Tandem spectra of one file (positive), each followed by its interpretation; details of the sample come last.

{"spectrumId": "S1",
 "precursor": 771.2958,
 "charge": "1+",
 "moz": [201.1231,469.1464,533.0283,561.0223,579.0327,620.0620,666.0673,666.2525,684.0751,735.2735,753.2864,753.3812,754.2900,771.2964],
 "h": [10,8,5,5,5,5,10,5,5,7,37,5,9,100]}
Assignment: Precursor loses H2O to 753.2864, 2 H2O to 735.2735. Elutes at 202 s.

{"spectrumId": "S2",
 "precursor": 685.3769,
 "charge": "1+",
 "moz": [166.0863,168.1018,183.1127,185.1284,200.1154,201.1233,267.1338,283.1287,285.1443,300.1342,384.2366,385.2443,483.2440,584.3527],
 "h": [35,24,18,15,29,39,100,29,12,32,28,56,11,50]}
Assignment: No confident match or formula. Elutes at 201 s.

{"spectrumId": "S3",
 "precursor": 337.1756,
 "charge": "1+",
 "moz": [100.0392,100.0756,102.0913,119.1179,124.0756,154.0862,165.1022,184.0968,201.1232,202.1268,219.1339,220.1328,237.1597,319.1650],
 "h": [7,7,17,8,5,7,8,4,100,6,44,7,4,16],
 "assignment": ["C4H6NO2+","C5H10NO+","C5H12NO+","C5H15N2O+","C7H10NO+","C8H12NO2+","C9H13N2O+","C9H14NO3+","","","C9H19N2O4+","C13H18NO2+","","C17H23N2O4+ loss of H2O"]}
Assignment: Tentatively legonoxamine B, O=C(O)CCC(=O)NCCCCCN(O)C(=O)Cc1ccccc1 (C17H24N2O5, [M+H]+). (p = 0.69). Elutes at 202 s.
Structure candidates for C17H24N2O5 [M+H]+, most likely first: legonoxamine B, O=C(O)CCC(=O)NCCCCCN(O)C(=O)Cc1ccccc1: 69% | something else: 31%

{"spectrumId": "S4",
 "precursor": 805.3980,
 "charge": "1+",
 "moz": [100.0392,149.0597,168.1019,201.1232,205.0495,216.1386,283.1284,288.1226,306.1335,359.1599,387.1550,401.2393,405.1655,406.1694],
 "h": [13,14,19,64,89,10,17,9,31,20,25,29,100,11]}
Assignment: Low-mass fragments fit 100.0392 C4H6NO2+. Elutes at 193 s.

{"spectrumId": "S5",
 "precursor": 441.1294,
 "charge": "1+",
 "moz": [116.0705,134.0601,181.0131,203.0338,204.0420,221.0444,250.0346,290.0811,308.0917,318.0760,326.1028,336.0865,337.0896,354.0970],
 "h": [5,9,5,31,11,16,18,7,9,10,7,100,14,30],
 "assignment": ["C5H10NO2+","C8H8NO+","C8H5O5+","C11H7O4+","C11H8O4+•","C11H9O5+","C11H8NO6+","C18H12NO3+","C18H14NO4+","C19H12NO4+","C18H16NO5+","C19H14NO5+","","C19H16NO6+ loss of C3H5NO2"]}
Assignment: Ion formula probably C22H21N2O8+. (p = 0.84). Elutes at 200 s.

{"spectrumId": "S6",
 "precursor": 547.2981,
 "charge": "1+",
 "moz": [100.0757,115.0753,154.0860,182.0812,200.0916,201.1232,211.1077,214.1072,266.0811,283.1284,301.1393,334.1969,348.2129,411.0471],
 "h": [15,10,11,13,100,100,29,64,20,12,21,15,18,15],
 "assignment": ["C5H10NO+","C6H11O2+","C8H12NO2+","C9H12NO3+","C9H14NO4+","","C10H15N2O3+","C10H16NO4+","C16H12NO3+","C13H19N2O5+","C13H21N2O6+","C14H28N3O6+","C15H30N3O6+",""]}
Assignment: Ion formula probably C24H43N4O10+. (p = 0.53). Elutes at 193 s.

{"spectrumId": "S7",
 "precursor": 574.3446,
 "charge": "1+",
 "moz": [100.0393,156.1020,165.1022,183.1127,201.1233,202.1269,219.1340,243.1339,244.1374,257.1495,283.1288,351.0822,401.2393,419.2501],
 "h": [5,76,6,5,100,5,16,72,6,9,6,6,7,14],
 "assignment": ["C4H6NO2+","C8H14NO2+","C9H13N2O+","C9H15N2O2+","","","C9H19N2O4+","C11H19N2O4+","","C12H21N2O4+","C13H19N2O5+","","C18H33N4O6+","C18H35N4O7+"]}
Assignment: Ion formula probably C26H48N5O9+. (p = 0.69). Elutes at 203 s.

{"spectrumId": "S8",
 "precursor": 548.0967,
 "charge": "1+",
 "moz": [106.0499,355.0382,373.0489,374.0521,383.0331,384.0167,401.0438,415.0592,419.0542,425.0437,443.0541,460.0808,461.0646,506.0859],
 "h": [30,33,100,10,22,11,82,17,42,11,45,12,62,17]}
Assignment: Precursor loses C2H2O to 506.0859, C5H7NO3 to 419.0542. Low-mass fragments fit 106.0499 C3H8NO3+. Tentative formulas, best first: C23H22N3O11S+ (score 0.19, explains 100%); C24H23NO12P+ (score 0.17, explains 100%). Elutes at 208 s.

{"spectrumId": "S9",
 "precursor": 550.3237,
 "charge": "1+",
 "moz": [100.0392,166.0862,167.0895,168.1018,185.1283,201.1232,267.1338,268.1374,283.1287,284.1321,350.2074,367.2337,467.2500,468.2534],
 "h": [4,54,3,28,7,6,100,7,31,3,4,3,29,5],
 "assignment": ["","C9H12NO2+","","C9H14NO2+","C9H17N2O2+","","C13H19N2O4+","","C13H19N2O5+","","","","C22H35N4O7+ loss of C5H9N",""]}
Assignment: Ion formula probably C27H44N5O7+. (p = 0.64). Elutes at 195 s.

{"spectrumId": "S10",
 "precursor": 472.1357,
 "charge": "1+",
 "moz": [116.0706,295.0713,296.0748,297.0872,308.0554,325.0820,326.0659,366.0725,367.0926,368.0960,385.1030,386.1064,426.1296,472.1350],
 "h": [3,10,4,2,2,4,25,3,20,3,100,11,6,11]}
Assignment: Tentative formulas, best first: C23H26N3O4S2+ (score 0.28, explains 100%). Elutes at 194 s.

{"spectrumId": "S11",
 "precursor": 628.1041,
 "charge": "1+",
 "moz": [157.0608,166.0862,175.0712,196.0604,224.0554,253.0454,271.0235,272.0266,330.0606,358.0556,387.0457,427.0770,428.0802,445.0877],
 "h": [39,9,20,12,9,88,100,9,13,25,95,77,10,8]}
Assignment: Low-mass fragments fit 157.0608 C6H9N2O3+. Elutes at 201 s.

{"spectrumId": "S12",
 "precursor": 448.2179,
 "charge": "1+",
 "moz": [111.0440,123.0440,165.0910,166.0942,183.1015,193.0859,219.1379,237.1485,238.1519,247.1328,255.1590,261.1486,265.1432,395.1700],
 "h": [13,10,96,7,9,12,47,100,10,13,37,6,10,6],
 "assignment": ["C6H7O2+","C7H7O2+","C10H13O2+","","C10H15O3+","C11H13O3+","C14H19O2+","C14H21O3+","","","C14H23O4+","","C15H21O4+","C20H27O8+ loss of 2 H2O + NH3"]}
Assignment: Ion formula probably C20H34NO10+. (p = 0.60). Elutes at 192 s.

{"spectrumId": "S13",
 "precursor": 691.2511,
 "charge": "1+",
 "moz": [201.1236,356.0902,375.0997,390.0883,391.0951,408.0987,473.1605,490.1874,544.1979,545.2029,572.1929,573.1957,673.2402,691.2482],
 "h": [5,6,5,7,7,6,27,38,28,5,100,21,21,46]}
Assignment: Precursor loses H2O to 673.2402. Tentative formulas, best first: C33H40FN2O13+ (score 0.70, explains 100%); C36H39N2O12+ (score 0.25, explains 100%). If right, neutral C33H39FN2O13, [M+H]+. Under C33H40FN2O13+: peaks explained: 673.2402 C33H38FN2O12+, 473.1605 C25H26FO8+, 391.0951 C18H16FN2O7+. Elutes at 209 s.

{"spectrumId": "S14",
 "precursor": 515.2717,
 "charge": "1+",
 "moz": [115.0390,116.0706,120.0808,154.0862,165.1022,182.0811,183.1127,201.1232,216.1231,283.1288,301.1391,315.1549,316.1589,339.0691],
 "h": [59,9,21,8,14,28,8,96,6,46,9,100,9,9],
 "assignment": ["C5H7O3+","C5H10NO2+","C8H10N+","C8H12NO2+","C9H13N2O+","C9H12NO3+","C9H15N2O2+","","C10H18NO4+","C13H19N2O5+","C13H21N2O6+","C14H23N2O6+","",""]}
Assignment: Ion formula probably C23H39N4O9+. Another ion of the same compound would help confirm this. (p = 0.59). Elutes at 198 s.

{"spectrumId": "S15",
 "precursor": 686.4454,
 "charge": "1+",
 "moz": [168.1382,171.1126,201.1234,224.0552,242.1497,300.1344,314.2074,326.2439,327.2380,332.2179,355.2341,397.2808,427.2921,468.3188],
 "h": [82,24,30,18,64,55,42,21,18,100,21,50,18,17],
 "assignment": ["C10H18NO+","C8H15N2O2+","","C10H10NO5+","C11H20N3O3+","C16H18N3O3+","","C17H32N3O3+","C16H31N4O3+","","","","",""]}
Assignment: Ion formula probably C32H60N7O9+. (p = 0.81). Elutes at 205 s.

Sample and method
Organism: Streptomyces sp.
Mass spectrometer: Q Exactive
Material: culture extract
Time: 14 days
Medium: ISP-2 agar
Extract: methanol
Method: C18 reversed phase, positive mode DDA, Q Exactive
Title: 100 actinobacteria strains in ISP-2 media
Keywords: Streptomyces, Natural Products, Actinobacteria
